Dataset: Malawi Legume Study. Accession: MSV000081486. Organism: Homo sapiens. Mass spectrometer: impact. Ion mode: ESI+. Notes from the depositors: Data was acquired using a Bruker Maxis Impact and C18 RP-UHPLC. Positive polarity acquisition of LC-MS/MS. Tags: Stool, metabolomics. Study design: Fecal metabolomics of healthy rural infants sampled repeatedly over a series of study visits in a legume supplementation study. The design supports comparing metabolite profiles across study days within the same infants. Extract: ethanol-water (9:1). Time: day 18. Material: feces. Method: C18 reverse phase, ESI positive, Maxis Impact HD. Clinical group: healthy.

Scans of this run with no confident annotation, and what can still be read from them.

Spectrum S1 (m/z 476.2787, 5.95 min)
433.2349: 1.000 [C19H39NaO7P+ loss of C2H5N], 476.2784: 0.928 [C21H44NNaO7P+ precursor], 339.2937: 0.350, 434.2392: 0.306, 165.0915: 0.175 [C10H13O2+], 425.3391: 0.147,
415.2240: 0.144 [C19H37NaO6P+ loss of C2H7NO], 297.1239: 0.117, 203.1090: 0.111, 195.0063: 0.106, 266.0695: 0.094, 121.1036: 0.089,
230.0862: 0.089, 313.2784: 0.089
ID: Tentatively the lipid LPE 16:0 (C21H44NO7P, [M+Na]+). This scan alone may not settle the call. Estimated probability 0.63.

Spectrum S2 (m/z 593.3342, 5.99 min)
301.1551: 1.000 [C17H21N2O3+], 593.3375: 0.467 [C33H45N4O6+ precursor], 180.1018: 0.300 [C10H14NO2+], 343.1624: 0.213 [C14H23N4O6+], 344.1670: 0.195 [C23H22NO2+], 273.1620: 0.167,
302.1584: 0.147, 313.2778: 0.142, 303.1614: 0.112, 305.1894: 0.112 [C22H25O+], 366.9632: 0.109, 591.3159: 0.091,
255.1468: 0.089, 211.0978: 0.086
ID: Ion C33H45N4O6+, likely [M+H]+ of C33H44N4O6; structure open. Estimated probability 0.73.
Ranked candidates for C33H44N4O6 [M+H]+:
  Urobilinogen, CCC1=C(C)C(Cc2[nH]c(Cc3[nH]c(CC4NC(=O)C(C)=C4CC)c(C)c3CCC(=O)O)c(CCC(=O)O)c2C)NC1=O (0.30)
  CCC1=C(C)C(Cc2[nH]c(Cc3[nH]c(C=C4NC(=O)C(C)C4CC)c(C)c3CCC(O)O)c(CCC(=O)O)c2C)=NC1=O (0.05)
  CCC1=C(C)C(Cc2[nH]c(Cc3[nH]c(CC4NC(=O)C(C)C4CC)c(C)c3CCC(=O)O)c(CCC(=O)O)c2C)=NC1=O (0.04)
  CCC1=C(C)C(=Cc2[nH]c(Cc3[nH]c(CC4NC(=O)C(C)C4CC)c(C)c3CCC(=O)O)c(CCC(=O)O)c2C)NC1=O (0.03)
  other (0.58)

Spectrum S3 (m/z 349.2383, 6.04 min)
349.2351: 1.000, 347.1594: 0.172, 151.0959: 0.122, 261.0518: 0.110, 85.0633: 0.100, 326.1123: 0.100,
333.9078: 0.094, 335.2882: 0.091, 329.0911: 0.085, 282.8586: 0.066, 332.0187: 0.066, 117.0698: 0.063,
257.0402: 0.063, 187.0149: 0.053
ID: Best ion formula, uncertain: C21H33O4+. This scan alone may not settle the call.

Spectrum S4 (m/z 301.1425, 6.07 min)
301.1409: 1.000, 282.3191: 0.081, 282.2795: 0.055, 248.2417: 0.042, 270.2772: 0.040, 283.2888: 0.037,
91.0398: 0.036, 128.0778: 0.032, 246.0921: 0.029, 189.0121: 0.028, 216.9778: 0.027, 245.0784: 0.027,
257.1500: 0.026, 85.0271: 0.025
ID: Best ion formula, uncertain: C16H22NaO4+. This scan alone may not settle the call.

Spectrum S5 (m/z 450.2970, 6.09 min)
313.2759: 1.000 [C19H37O3+], 450.3036: 0.208, 282.2795: 0.122 [C18H36NO+], 85.0990: 0.115, 278.2827: 0.108 [C19H36N+], 314.2894: 0.106,
216.0656: 0.100, 436.2900: 0.098, 393.2352: 0.095, 296.2861: 0.091, 309.0390: 0.076, 149.1373: 0.070,
405.8459: 0.065, 84.0807: 0.063 [C5H10N+]
ID: Tentatively the lipid LPE O-17:2 (C22H44NO6P, [M+H]+). This scan alone may not settle the call. Estimated probability 0.66.

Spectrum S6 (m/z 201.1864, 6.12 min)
201.1855: 1.000 [C12H25O2+ precursor], 89.0592: 0.114, 103.0744: 0.099 [C5H11O2+ loss of C7H14], 117.0915: 0.093 [C6H13O2+ loss of C6H12], 85.1001: 0.092 [C6H13+], 173.1203: 0.056,
179.1048: 0.051, 95.0845: 0.047 [C7H11+], 104.0798: 0.040, 87.0457: 0.036, 87.0774: 0.035, 80.9505: 0.034,
99.0816: 0.033 [C6H11O+], 145.1250: 0.033
ID: Best ion formula, uncertain: C12H25O2+. Estimated probability 0.68.
Ranked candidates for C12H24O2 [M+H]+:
  Dodecanoic acid, CCCCCCCCCCCC(=O)O (0.26)
  Decyl acetate, CCCCCCCCCCOC(C)=O (0.07)
  Methyl undecanoate, CCCCCCCCCCC(=O)OC (0.04)
  other (0.63)

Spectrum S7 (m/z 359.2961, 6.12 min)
359.2973: 1.000 [C24H39O2+ precursor], 135.1182: 0.229 [C10H15+], 149.1329: 0.226 [C11H17+], 163.1500: 0.198, 195.1384: 0.171 [C12H19O2+], 81.0698: 0.136 [C6H9+],
95.0856: 0.136 [C7H11+], 181.1226: 0.126 [C11H17O2+], 341.2853: 0.122 [C24H37O+ loss of H2O], 133.1022: 0.108 [C10H13+], 121.0997: 0.104, 263.2048: 0.097,
191.1805: 0.094 [C14H23+], 109.1017: 0.091 [C8H13+]
ID: [M+H-H2O]+ of C24H40O3; best candidate, uncertain: Lithocholic acid, CC(CCC(=O)O)C1CCC2C3CCC4CC(O)CCC4(C)C3CCC12C. Class: Steroids and steroid derivatives. Estimated probability 0.51.
Ranked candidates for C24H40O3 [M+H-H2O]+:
  Lithocholic acid, CC(CCC(=O)O)C1CCC2C3CCC4CC(O)CCC4(C)C3CCC12C (0.51)
  CC(CCC(=O)O)C1CCC2C3CCC4(O)CCCCC4(C)C3CCC12C (0.04)
  CC(CCC(=O)O)C1CCC2C3CCC4CCCC(O)C4(C)C3CCC12C (0.04)
  other (0.41)

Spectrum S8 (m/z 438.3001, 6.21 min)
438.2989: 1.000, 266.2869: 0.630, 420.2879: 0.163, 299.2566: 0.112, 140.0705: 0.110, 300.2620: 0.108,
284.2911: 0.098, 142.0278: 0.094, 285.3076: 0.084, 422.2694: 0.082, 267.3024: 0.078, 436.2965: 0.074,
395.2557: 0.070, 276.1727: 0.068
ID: Ion formula C21H45NO6P+; adduct and structure open. This scan alone may not settle the call.

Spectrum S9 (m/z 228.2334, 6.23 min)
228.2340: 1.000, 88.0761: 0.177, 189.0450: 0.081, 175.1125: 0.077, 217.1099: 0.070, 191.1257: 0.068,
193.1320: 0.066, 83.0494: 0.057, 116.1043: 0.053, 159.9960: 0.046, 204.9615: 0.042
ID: Best ion formula, uncertain: C14H30NO+. This scan alone may not settle the call.

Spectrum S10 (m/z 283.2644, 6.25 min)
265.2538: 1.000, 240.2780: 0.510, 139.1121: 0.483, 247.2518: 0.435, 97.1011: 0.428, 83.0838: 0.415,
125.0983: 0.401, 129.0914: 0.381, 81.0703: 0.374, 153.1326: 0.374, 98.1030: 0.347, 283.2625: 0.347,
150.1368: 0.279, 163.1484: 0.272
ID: Ion formula C18H35O2+; adduct and structure open. Much of the strong signal is not assigned to this ion.

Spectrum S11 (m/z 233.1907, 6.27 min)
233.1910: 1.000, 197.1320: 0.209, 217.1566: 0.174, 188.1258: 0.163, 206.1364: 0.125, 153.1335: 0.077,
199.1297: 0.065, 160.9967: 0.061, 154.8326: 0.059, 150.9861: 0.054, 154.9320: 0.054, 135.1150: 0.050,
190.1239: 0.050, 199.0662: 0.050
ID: Best ion formula, uncertain: C16H25O+. This scan alone may not settle the call.

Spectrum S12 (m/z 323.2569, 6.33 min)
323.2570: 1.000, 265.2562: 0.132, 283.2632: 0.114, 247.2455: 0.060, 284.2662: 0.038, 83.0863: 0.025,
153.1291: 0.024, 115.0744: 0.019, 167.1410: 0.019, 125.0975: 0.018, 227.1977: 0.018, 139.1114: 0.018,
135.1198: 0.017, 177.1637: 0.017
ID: Ion formula C20H35O3+; adduct and structure open. This scan alone may not settle the call.

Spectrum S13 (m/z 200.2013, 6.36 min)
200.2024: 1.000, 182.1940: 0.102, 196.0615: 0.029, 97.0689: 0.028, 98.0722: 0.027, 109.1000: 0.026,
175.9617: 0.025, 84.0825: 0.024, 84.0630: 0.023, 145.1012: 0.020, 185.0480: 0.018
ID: Best ion formula, uncertain: C12H26NO+.

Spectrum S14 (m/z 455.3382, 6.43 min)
313.2749: 1.000 [C19H37O3+], 314.2855: 0.223, 436.2868: 0.172, 239.2393: 0.156, 453.3039: 0.130, 453.2697: 0.109,
85.1017: 0.103 [C6H13+], 435.2422: 0.103, 430.2811: 0.096, 455.3386: 0.090 [C24H48NaO6+ precursor], 452.3289: 0.088, 393.2419: 0.085,
282.2805: 0.074, 339.1883: 0.074
ID: Best ion formula, uncertain: C24H48NaO6+. This scan alone may not settle the call. Estimated probability 0.67.

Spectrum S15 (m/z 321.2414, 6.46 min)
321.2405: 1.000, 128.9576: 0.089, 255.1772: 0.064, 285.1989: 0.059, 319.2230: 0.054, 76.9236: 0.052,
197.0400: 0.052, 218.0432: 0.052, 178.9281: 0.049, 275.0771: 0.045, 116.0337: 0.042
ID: Best ion formula, uncertain: C20H33O3+. This scan alone may not settle the call.
